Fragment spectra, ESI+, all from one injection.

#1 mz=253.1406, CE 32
55.0541 4 C4H7+
57.0701 12 C4H9+
74.9373 9
81.0699 8 C6H9+
87.0803 16 C5H11O+
95.0857 11 C7H11+
97.0287 6 C5H5O2+
98.9846 33
109.1010 7 C8H13+
123.0442 5 C7H7O2+
141.0546 27 C7H9O3+
163.0050 10
163.9131 4
175.0073 16
179.1073 14 C11H15O2+
197.1171 72 C11H17O3+
207.0150 7
210.8844 8
216.0223 5
221.0128 6
221.1164 9
253.1412 100 C12H22NaO4+ precursor
Which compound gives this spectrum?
Tentative composition C12H22NaO4+. Estimated probability 0.64. The spectrum may be mixed. Retention time: 982 s.
Chance of each structure for C12H22O4 [M+Na]+: Dodecanedioic acid, O=C(O)CCCCCCCCCCC(=O)O: 0.40; other: 0.60

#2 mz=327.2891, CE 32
57.0338 13 C3H5O+
57.0702 48 C4H9+
69.0702 11 C5H9+
71.0856 33 C5H11+
80.9483 9
81.0698 11 C6H9+
82.9440 7
83.0853 16 C6H11+
85.1016 21 C6H13+
95.0857 27 C7H11+
97.1009 18 C7H13+
98.9842 100
109.1012 14 C8H13+
123.1164 10 C9H15+
174.9928 21
204.8716 8
250.9975 8
280.9447 6
292.9604 7
313.2038 11
Which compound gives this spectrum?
The ion is C20H39O3+. Likely class: Glycerolipids. Estimated probability 1.00. The spectrum may be mixed. Retention time: 981 s.

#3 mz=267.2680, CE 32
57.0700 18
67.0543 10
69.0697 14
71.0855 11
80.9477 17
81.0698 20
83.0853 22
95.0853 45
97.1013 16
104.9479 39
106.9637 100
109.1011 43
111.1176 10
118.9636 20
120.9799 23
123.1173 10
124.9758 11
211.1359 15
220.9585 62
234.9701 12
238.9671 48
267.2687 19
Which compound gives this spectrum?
Tentative composition C18H35O+. Some main peaks are unassigned, so the spectrum may be mixed. The spectrum may be mixed. Retention time: 978 s.

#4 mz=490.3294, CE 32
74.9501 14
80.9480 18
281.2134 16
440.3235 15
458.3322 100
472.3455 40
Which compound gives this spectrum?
Tentative composition C25H49NO6P+. A better scan would help confirm this. Some main peaks are unassigned, so the spectrum may be mixed. Retention time: 985 s.

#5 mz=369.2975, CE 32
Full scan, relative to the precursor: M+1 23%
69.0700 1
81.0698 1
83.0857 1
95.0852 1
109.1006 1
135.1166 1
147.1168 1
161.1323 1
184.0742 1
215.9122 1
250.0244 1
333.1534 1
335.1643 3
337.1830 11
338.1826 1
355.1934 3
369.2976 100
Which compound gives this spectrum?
Low-mass fragments fit 161.1323 C12H17+, 147.1168 C11H15+, 135.1166 C10H15+, 95.0852 C7H11+, 83.0857 C6H11+, 81.0698 C6H9+. Retention time: 984 s.

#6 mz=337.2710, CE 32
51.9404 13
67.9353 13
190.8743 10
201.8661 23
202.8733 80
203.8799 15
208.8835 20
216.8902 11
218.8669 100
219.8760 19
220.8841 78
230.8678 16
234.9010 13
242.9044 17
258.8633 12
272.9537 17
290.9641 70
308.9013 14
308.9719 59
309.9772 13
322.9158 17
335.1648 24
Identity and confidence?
No annotation. The spectrum may be mixed. Retention time: 979 s.

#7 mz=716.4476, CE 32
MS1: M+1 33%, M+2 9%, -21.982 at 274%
86.0965 42 C5H12N+
135.1152 6
146.9817 45 C2H5NaO4P+
184.0732 11
195.0119 7
255.1595 18 C14H23O4+
533.3804 100 C30H54NaO6+
657.3731 62 C32H59NaO10P+
716.4496 51 C35H68NNaO10P+ precursor
Which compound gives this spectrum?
Likely formula C35H68NO10P ([M+Na]+, ion C35H68NNaO10P+). Likely class: Glycerophospholipids. Estimated probability 0.97. Retention time: 981 s.

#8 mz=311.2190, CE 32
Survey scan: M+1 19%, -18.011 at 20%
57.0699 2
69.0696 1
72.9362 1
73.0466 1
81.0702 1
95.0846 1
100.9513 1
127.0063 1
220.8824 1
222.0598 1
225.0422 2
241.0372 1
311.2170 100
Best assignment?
Likely siloxane background ion. A better scan would help confirm this. Estimated probability 0.93. Retention time: 983 s.

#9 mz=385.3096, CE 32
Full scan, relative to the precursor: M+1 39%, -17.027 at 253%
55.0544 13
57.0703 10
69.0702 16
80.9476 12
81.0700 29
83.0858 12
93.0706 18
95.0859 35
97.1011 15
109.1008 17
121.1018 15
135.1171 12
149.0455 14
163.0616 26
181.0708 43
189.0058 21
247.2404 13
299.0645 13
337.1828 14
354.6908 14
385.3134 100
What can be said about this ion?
Low-mass fragments fit 135.1171 C10H15+, 121.1018 C9H13+, 109.1008 C8H13+, 97.1011 C7H13+, 95.0859 C7H11+, 83.0858 C6H11+, 81.0700 C6H9+, 69.0702 C5H9+, 57.0703 C4H9+, 55.0544 C4H7+. Retention time: 982 s.

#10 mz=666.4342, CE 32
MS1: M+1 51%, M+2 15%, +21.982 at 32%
86.0963 8 C5H12N+
124.9999 6 C2H6O4P+
184.0734 100 C5H15NO4P+
666.4297 6 C33H65NO10P+ precursor
What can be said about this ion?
A weak lead: PC 25:1;O2, C33H64NO10P, [M+H]+. Estimated probability 0.70. Retention time: 981 s.

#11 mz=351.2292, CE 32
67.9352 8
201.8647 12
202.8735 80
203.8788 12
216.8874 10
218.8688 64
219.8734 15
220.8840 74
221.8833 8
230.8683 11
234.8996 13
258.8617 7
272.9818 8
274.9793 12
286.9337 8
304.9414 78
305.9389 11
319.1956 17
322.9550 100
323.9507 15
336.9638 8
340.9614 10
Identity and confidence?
The ion is C22H32NaO2+. Another ion of the same compound would help confirm this. Some main peaks are unassigned, so the spectrum may be mixed. The spectrum may be mixed. Retention time: 982 s.

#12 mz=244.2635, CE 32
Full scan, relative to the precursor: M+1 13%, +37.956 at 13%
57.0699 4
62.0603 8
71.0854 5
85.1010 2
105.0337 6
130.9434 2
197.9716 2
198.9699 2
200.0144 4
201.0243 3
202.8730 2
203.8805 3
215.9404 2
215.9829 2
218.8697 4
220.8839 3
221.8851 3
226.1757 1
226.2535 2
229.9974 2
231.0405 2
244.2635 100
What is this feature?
Likely formula C15H33NO ([M+H]+, ion C15H34NO+). Retention time: 985 s.

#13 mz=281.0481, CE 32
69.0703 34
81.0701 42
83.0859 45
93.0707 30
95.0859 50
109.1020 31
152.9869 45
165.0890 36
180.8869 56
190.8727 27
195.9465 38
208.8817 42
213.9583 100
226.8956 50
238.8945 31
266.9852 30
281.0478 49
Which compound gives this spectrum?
Likely inorganic or metal-containing ion. A better scan would help confirm this. Estimated probability 0.78. The spectrum may be mixed. Retention time: 984 s.

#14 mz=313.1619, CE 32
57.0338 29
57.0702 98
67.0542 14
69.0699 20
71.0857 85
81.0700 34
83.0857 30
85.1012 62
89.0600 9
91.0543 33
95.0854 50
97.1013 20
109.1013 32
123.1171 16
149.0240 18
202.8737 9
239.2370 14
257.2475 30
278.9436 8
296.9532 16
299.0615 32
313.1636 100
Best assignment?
Low-mass fragments fit 123.1171 C9H15+, 109.1013 C8H13+, 97.1013 C7H13+, 95.0854 C7H11+, 91.0543 C7H7+, 89.0600 C4H9O2+, 85.1012 C6H13+, 83.0857 C6H11+, 81.0700 C6H9+, 71.0857 C5H11+, 69.0699 C5H9+, 67.0542 C5H7+, 57.0702 C4H9+, 57.0338 C3H5O+. Possible markers: 91.0543 (benzyl or tropylium). The spectrum may be mixed. Retention time: 981 s.

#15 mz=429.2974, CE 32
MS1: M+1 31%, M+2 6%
57.0702 1 C4H9+
85.1020 1 C6H13+
95.0858 2 C7H11+
97.0286 3 C5H5O2+
99.0440 1 C5H7O2+
127.0393 1 C6H7O3+
145.0502 1 C6H9O4+
302.7897 1
317.1374 2
359.0365 1
429.2984 100 C25H42NaO4+ precursor
Best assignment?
A weak lead: MG 22:4, C25H42O4, [M+Na]+. Another ion of the same compound would help confirm this. Estimated probability 0.75. Retention time: 982 s.

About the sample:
MS platform: Thermo Q Exactive HF-X Orbitrap
Run type: pooled QC
Run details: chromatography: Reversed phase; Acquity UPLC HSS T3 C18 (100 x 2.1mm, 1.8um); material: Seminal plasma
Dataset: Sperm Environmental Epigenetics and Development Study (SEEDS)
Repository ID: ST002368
